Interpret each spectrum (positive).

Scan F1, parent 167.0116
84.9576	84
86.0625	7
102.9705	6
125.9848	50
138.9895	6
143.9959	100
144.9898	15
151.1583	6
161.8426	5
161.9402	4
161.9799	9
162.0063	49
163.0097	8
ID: Reads as inorganic or metal-containing ion. Observed at 7.6 min.

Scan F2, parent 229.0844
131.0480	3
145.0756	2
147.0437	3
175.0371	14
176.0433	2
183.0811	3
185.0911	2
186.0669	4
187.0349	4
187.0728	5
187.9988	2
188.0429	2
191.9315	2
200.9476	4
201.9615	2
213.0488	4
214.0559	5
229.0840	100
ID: Best ion formula, uncertain: C14H13O3+. Observed at 7.6 min.

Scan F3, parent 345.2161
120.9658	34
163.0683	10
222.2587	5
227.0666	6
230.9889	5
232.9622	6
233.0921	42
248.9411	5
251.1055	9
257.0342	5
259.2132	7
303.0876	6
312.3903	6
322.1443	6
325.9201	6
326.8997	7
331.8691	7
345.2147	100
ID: Tentatively Bis(2-ethylhexyl) phosphate, CCCCC(CC)COP(=O)(O)OCC(CC)CCCC (C16H35O4P, [M+Na]+). Observed at 7.7 min.

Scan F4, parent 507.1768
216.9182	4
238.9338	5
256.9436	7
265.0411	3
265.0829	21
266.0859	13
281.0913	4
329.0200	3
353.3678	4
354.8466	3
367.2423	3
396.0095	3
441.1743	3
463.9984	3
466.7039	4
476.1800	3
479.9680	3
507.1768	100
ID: Best ion formula, uncertain: C30H28NaO6+. This scan alone may not settle the call. Observed at 7.8 min.

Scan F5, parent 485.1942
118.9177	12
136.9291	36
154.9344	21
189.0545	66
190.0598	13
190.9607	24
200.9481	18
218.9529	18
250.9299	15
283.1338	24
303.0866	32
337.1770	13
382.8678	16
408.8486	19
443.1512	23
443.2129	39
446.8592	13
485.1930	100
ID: Ion formula C30H29O6+; adduct and structure open. This scan alone may not settle the call. Some main peaks are unassigned, so the spectrum may be mixed. Observed at 7.8 min.

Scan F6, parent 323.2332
98.9831	100	H4O4P+
113.1319	13	C8H17+
116.9924	13
211.1105	3
ID: C16H36O4P+; most likely C16H35O4P as [M+H]+. No structure assigned. Class: Organic phosphoric acids and derivatives. This scan alone may not settle the call. Observed at 7.8 min.
Chance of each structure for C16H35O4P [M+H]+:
  Bis(2-ethylhexyl) phosphate, CCCCC(CC)COP(=O)(O)OCC(CC)CCCC 27%
  none of these 73%

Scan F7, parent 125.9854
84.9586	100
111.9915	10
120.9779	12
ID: Likely calcium adduct ion: CaC3H4NO2+. This scan alone may not settle the call. Observed at 7.8 min.

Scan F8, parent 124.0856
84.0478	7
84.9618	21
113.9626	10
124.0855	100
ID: Reads as inorganic or metal-containing ion. This scan alone may not settle the call. Observed at 7.9 min.

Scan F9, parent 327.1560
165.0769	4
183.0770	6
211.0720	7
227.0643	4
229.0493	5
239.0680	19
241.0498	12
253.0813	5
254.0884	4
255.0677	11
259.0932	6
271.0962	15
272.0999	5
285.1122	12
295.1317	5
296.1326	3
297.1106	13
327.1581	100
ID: Best ion formula, uncertain: C20H23O4+. This scan alone may not settle the call. Observed at 7.9 min.

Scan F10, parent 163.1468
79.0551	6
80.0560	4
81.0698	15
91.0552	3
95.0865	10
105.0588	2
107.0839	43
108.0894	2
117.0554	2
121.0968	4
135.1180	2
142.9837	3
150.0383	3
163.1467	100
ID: Best ion formula, uncertain: C12H19+. This scan alone may not settle the call. Observed at 8.0 min.

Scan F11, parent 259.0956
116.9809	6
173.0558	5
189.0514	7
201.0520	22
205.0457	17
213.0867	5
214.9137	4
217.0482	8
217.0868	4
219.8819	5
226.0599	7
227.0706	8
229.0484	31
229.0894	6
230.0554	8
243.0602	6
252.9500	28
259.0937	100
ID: C15H15O4+; most likely C15H14O4 as [M+H]+. No structure assigned. Observed at 8.0 min.

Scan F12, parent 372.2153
107.0852	3
157.9646	3
211.0740	4
214.0561	3
217.0449	4
231.0421	4
239.0684	8
259.0923	6
267.1428	3
271.0925	19
272.0877	4
285.1076	4
297.1160	4
299.9045	4
303.0856	5
327.1591	100	C20H23O4+ (loss of C2H7N)
328.1645	17
339.0976	4
ID: Best ion formula, uncertain: C22H30NO4+. Observed at 8.0 min.

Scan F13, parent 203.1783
81.0683	3
95.0844	8	C7H11+ (loss of C8H12)
105.0694	6	C8H9+ (loss of C7H14)
107.0846	6	C8H11+ (loss of C7H12)
109.1010	6	C8H13+ (loss of C7H10)
111.1166	3	C8H15+ (loss of C7H8)
119.0844	15	C9H11+ (loss of C6H12)
121.1001	4	C9H13+ (loss of C6H10)
123.9013	3
133.0992	17
135.1148	5
145.0999	4	C11H13+ (loss of C4H10)
147.1160	15	C11H15+ (loss of C4H8)
148.1156	3
160.1202	3
161.1326	8	C12H17+ (loss of C3H6)
175.1478	7	C13H19+ (loss of C2H4)
203.1778	100	precursor
ID: Ion formula C15H23+; adduct and structure open. Observed at 8.0 min.

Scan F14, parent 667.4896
81.0303	4	C3H6NaO+
125.0566	7	C5H10NaO2+
243.1729	12
244.1748	2
345.2376	100	C20H34NaO3+
346.2429	19
349.1396	4
386.2695	2
ID: Best ion formula, uncertain: C40H68NaO6+. Observed at 8.0 min.

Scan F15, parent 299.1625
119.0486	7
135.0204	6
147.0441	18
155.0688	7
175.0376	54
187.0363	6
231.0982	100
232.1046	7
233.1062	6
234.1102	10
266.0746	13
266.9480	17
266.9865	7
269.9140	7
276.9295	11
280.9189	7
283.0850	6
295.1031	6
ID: C19H23O3+; most likely C19H22O3 as [M+H]+. No structure assigned. Some main peaks are unassigned, so the spectrum may be mixed. Observed at 8.1 min.

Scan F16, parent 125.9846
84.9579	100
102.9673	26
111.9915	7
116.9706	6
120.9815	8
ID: Likely calcium adduct ion: CaC3H4NO2+. Observed at 8.4 min.

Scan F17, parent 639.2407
110.0312	5
334.1703	5
437.1988	6
465.1859	14
465.2420	8
506.1925	6
507.2378	9
524.2395	10	C33H34NO5+ (loss of C2HN3O3)
535.2386	19
537.2244	7
551.2286	13	C32H31N4O5+ (loss of C3H4O3)
552.2427	18
553.2226	7
564.8628	14
579.2122	14	C34H31N2O7+ (loss of CH4N2O)
595.2566	8	C34H35N4O6+ (loss of CO2)
621.2327	7	C35H33N4O7+ (loss of H2O)
639.2427	100	precursor
ID: C35H35N4O8+; most likely C35H34N4O8 as [M+H]+. No structure assigned. This scan alone may not settle the call. Observed at 8.5 min.

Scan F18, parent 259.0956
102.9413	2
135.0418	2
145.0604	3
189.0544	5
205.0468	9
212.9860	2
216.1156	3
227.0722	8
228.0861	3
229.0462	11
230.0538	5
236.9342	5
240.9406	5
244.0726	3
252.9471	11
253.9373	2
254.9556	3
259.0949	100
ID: Ion formula C15H15O4+; adduct and structure open. This scan alone may not settle the call. Observed at 8.5 min.

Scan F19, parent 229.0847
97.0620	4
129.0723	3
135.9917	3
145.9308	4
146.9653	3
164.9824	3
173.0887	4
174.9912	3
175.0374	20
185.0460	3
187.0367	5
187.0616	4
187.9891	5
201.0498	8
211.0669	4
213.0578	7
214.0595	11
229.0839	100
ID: Ion formula C14H13O3+; adduct and structure open. This scan alone may not settle the call. Observed at 8.5 min.

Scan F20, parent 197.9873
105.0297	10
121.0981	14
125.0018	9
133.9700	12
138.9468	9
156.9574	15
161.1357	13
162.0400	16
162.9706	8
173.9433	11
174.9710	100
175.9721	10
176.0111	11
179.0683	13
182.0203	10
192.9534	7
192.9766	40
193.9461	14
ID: Reads as inorganic or metal-containing ion. This scan alone may not settle the call. Observed at 8.7 min.

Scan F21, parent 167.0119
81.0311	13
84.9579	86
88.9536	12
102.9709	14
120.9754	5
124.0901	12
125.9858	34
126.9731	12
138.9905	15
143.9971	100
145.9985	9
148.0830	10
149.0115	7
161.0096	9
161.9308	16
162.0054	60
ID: Likely calcium adduct ion: CaC5H7N2O2+. This scan alone may not settle the call. Observed at 8.7 min.

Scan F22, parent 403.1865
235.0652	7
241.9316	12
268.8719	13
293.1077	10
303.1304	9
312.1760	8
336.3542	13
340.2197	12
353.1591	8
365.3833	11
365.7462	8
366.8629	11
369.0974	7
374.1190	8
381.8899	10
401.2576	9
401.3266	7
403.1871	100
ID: Best ion formula, uncertain: C24H28NaO4+. Another ion of the same compound would help confirm this. Observed at 8.8 min.

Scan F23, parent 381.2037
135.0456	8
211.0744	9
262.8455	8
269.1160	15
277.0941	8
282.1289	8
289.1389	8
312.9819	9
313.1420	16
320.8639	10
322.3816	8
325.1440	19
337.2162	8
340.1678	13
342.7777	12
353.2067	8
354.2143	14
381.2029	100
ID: Best ion formula, uncertain: C24H29O4+. This scan alone may not settle the call. Observed at 8.9 min.

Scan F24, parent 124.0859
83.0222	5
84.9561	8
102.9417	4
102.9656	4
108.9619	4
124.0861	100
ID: Best ion formula, uncertain: C6H10N3+. This scan alone may not settle the call. Observed at 8.9 min.

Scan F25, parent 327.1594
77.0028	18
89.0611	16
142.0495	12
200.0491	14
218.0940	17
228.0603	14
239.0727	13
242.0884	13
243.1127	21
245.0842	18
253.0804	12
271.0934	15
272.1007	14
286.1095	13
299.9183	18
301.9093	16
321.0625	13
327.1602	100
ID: Best ion formula, uncertain: C20H23O4+. Some main peaks are unassigned, so the spectrum may be mixed. Observed at 9.1 min.

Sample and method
Organism: Citrus sinensis
Acquired on: maXis 4G
Preparation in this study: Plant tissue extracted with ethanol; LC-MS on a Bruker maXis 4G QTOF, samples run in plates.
Genotype: rootstock: Cleopatra Mandarin
Material: Budwood
Hlb disease rating: 3
Strain: Temple
Title: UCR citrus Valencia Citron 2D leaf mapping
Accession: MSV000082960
